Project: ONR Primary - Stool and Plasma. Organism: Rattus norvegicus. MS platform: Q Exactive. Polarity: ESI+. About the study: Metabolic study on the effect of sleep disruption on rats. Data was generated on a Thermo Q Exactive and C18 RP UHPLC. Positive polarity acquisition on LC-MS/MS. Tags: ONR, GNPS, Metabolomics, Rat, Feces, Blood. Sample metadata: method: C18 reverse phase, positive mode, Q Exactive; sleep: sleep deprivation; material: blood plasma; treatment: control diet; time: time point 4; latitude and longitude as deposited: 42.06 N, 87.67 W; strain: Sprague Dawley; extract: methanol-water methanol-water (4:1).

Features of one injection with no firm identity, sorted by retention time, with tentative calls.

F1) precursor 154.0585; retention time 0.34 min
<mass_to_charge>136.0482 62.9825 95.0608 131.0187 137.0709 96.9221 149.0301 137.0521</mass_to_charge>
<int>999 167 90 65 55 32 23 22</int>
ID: Neutral losses: H2O to 136.0482. Tentative formulas, best first: C4H9N3NaO2+, score 0.30. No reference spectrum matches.

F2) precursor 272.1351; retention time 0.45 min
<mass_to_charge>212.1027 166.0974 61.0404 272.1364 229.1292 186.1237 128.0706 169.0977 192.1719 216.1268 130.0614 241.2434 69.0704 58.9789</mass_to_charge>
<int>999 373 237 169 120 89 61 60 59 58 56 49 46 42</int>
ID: Best ion formula, uncertain: C10H18N5O4+. Confidence 0.71.
Peak assignments: 69.0704 C5H9+; 128.0706 C6H10NO2+; 130.0614 C4H8N3O2+; 166.0974 C8H12N3O+; 169.0977 C8H13N2O2+; 186.1237 C8H16N3O2+ loss of C2H2N2O2; 212.1027 C9H14N3O3+ loss of CH4N2O; 229.1292 C9H17N4O3+ loss of HNCO; 272.1364 precursor

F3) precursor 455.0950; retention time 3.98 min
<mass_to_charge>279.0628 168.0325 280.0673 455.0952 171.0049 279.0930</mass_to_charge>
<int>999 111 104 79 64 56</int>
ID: Likely formula C21H20O10 ([M+Na]+, ion C21H20NaO10+). Confidence 0.73.
Peak assignments: 279.0628 C15H12NaO4+; 455.0952 precursor
Chance of each structure for C21H20O10 [M+Na]+: O=C1CC(c2ccccc2)Oc2cc(OC3OC(C(=O)O)C(O)C(O)C3O)cc(O)c21, p=0.12; not listed, p=0.88

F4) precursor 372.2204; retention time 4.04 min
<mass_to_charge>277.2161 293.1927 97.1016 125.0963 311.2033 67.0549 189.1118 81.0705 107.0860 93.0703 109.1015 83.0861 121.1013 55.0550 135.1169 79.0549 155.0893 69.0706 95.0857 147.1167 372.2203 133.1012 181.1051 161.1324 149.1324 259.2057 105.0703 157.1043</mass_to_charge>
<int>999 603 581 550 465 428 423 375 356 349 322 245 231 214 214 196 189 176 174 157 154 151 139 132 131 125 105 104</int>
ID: Small ions: 161.1324 C12H17+, 149.1324 C11H17+, 135.1169 C10H15+, 133.1012 C10H13+, 125.0963 C8H13O+, 121.1013 C9H13+, 109.1015 C8H13+, 107.0860 C8H11+, 105.0703 C8H9+, 97.1016 C7H13+, 95.0857 C7H11+, 93.0703 C7H9+, 83.0861 C6H11+, 81.0705 C6H9+, 79.0549 C6H7+. No confident formula. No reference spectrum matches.

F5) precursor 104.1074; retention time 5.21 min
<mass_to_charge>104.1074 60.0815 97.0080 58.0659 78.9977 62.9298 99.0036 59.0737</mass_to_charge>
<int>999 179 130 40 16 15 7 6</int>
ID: [M]+ of C5H14NO; probably Choline, C[N+](C)(C)CCO or a near isomer. Confidence 0.75.
Peak assignments: 58.0659 C3H8N+ loss of C2H6O; 60.0815 C3H10N+ loss of C2H4O; 104.1074 precursor
Chance of each structure for C5H14NO [M]+: Choline, C[N+](C)(C)CCO, p=0.47; not listed, p=0.53

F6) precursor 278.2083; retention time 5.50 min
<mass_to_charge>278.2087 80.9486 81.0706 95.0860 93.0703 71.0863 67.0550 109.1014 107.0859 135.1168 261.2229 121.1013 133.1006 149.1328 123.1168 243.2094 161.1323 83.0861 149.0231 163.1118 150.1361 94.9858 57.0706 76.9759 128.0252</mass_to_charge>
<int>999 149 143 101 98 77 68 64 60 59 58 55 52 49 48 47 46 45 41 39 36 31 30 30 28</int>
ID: Best ion formula, uncertain: C15H29NNaO2+. This ion alone may not settle the call. Confidence 0.69.
Peak assignments: 57.0706 C4H9+; 67.0550 C5H7+; 71.0863 C5H11+; 81.0706 C6H9+; 83.0861 C6H11+; 93.0703 C7H9+; 95.0860 C7H11+; 107.0859 C8H11+; 109.1014 C8H13+; 121.1013 C9H13+; 123.1168 C9H15+; 133.1006 C10H13+; 135.1168 C10H15+; 149.1328 C11H17+; 161.1323 C12H17+; 278.2087 precursor

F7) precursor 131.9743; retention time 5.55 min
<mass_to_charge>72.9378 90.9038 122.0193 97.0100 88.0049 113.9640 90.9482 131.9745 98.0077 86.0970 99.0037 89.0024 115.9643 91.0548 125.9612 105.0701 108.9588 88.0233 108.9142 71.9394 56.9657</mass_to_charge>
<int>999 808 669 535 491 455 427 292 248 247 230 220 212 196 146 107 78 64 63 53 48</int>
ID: Likely inorganic or metal-containing ion. Confidence 0.80.

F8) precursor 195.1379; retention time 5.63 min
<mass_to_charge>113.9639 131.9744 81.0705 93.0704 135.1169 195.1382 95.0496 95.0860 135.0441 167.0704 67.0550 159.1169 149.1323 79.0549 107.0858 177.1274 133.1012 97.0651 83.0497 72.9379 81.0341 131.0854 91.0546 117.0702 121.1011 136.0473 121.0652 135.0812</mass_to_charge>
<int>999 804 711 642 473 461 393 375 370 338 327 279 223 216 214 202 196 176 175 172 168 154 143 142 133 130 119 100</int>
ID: The ion is C12H19O2+. Confidence 1.00.
Peak assignments: 67.0550 C5H7+; 79.0549 C6H7+; 81.0341 C5H5O+; 81.0705 C6H9+; 83.0497 C5H7O+; 91.0546 C7H7+; 93.0704 C7H9+; 95.0496 C6H7O+; 95.0860 C7H11+; 97.0651 C6H9O+ loss of C6H10O; 107.0858 C8H11+ loss of C4H8O2; 117.0702 C9H9+ loss of C3H10O2; 121.0652 C8H9O+ loss of C4H10O; 121.1011 C9H13+ loss of C3H6O2; 131.0854 C10H11+ loss of C2H8O2; 133.1012 C10H13+ loss of C2H6O2; 135.0812 C9H11O+ loss of C3H8O; 135.1169 C10H15+ loss of C2H4O2; 149.1323 C11H17+ loss of CH2O2; 159.1169 C12H15+ loss of 2 H2O; 177.1274 C12H17O+ loss of H2O; 195.1382 precursor

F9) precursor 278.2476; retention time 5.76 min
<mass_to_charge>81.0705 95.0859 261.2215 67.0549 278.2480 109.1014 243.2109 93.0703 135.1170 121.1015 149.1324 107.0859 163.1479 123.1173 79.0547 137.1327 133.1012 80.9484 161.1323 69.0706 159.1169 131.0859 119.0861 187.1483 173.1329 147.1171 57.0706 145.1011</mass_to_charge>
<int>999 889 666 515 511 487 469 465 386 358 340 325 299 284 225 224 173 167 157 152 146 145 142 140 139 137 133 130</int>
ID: Probably FA 18:3 amide, C18H31NO, as [M+H]+. Confidence 0.76.
Peak assignments: 57.0706 C4H9+; 67.0549 C5H7+; 69.0706 C5H9+; 79.0547 C6H7+; 81.0705 C6H9+; 93.0703 C7H9+; 95.0859 C7H11+; 107.0859 C8H11+; 109.1014 C8H13+; 119.0861 C9H11+; 121.1015 C9H13+; 123.1173 C9H15+; 131.0859 C10H11+; 133.1012 C10H13+; 135.1170 C10H15+; 137.1327 C10H17+; 145.1011 C11H13+; 147.1171 C11H15+; 149.1324 C11H17+; 161.1323 C12H17+; 163.1479 C12H19+; 243.2109 C18H27+ loss of H2O + NH3; 261.2215 C18H29O+ loss of NH3; 278.2480 precursor

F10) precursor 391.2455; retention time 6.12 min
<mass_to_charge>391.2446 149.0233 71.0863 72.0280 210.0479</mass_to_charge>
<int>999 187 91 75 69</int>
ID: Best ion formula, uncertain: C21H36NaO5+. This scan alone may not settle the call. Confidence 0.83.
Peak assignments: 71.0863 C5H11+; 149.0233 C8H5O3+; 391.2446 precursor

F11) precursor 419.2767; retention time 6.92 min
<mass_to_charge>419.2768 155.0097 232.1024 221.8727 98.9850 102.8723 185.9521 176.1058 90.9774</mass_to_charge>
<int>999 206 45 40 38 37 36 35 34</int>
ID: The ion is C23H40NaO5+. This ion alone may not settle the call.

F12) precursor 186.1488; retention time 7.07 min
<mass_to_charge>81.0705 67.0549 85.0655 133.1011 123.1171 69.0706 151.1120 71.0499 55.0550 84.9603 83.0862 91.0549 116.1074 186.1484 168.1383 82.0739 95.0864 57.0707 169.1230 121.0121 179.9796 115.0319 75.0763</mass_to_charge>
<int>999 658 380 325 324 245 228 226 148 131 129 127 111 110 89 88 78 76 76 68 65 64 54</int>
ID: Likely formula C10H19NO2 ([M+H]+, ion C10H20NO2+). Confidence 0.78.
Peak assignments: 55.0550 C4H7+; 57.0707 C4H9+; 67.0549 C5H7+; 69.0706 C5H9+; 71.0499 C4H7O+; 81.0705 C6H9+; 83.0862 C6H11+; 85.0655 C5H9O+; 91.0549 C7H7+ loss of C3H13NO2; 95.0864 C7H11+ loss of C3H9NO2; 116.1074 C6H14NO+ loss of C4H6O; 123.1171 C9H15+ loss of CH5NO2; 133.1011 C10H13+ loss of 2 H2O + NH3; 151.1120 C10H15O+ loss of H2O + NH3; 168.1383 C10H18NO+ loss of H2O; 169.1230 C10H17O2+ loss of NH3; 186.1484 precursor
Chance of each structure for C10H19NO2 [M+H]+: Atagabalin, CC1CC(CN)(CC(=O)O)CC1C, p=0.14; 9-oxodecanamide, CC(=O)CCCCCCCC(N)=O, p=0.10; 10-aminodec-4-enoic acid, NCCCCCC=CCCC(=O)O, p=0.05; not listed, p=0.71

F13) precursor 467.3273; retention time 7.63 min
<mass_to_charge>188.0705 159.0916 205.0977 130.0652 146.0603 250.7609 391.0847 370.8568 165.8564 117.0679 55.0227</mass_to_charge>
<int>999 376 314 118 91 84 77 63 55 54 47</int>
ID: A weak lead: FA 18:2 amide of tryptophan, C29H42N2O3, [M+H]+. Confidence 0.68.
Peak assignments: 130.0652 C9H8N+; 146.0603 C9H8NO+; 159.0916 C10H11N2+; 188.0705 C11H10NO2+; 205.0977 C11H13N2O2+
